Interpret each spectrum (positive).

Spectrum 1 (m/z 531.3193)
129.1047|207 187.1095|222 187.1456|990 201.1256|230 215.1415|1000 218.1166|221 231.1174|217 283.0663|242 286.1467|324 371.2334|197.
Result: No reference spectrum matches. No confident formula. RT 164 s.

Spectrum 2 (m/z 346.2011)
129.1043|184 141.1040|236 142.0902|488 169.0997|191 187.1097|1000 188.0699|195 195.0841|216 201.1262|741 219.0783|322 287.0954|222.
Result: Ion formula probably C20H28NO4+. Much of the strong signal is not assigned to this ion. RT 166 s.

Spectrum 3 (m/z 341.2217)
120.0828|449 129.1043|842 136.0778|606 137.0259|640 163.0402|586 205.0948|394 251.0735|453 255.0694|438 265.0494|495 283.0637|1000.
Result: Ion formula probably C21H29N2O2+. Much of the strong signal is not assigned to this ion. RT 166 s.

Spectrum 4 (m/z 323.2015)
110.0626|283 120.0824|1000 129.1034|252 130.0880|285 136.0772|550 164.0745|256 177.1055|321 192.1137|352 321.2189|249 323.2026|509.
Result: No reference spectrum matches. No confident formula. RT 179 s.

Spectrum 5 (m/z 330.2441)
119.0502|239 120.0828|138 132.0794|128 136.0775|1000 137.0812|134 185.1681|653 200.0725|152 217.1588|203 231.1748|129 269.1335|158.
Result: Ion formula probably C21H32NO2+. A better scan would help confirm this. Much of the strong signal is not assigned to this ion. RT 183 s.

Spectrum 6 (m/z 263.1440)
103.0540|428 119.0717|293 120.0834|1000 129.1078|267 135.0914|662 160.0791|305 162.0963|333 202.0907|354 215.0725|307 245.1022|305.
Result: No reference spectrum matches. No confident formula. Small ions: 103.0540 C8H7+. RT 185 s.

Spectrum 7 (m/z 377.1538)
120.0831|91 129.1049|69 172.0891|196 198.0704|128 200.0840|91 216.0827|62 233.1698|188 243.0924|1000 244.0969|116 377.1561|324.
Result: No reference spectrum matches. Tentative formulas, best first: C19H25N2O4S+ 0.28. RT 195 s.

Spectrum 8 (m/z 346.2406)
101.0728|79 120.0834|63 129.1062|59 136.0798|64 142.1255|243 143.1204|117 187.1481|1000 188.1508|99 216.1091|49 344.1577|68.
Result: Ion formula probably C21H32NO3+. A better scan would help confirm this. RT 195 s.
Assigned peaks: 187.1481 C14H19+ (loss of C7H13NO3)

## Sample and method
The study covers: Homo sapiens, Rattus norvegicus
MS platform: maXis
Preparation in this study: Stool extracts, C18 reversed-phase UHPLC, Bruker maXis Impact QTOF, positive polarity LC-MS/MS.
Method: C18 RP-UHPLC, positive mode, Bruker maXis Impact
Material: stool
Study: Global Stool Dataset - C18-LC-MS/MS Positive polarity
Keywords: Stool
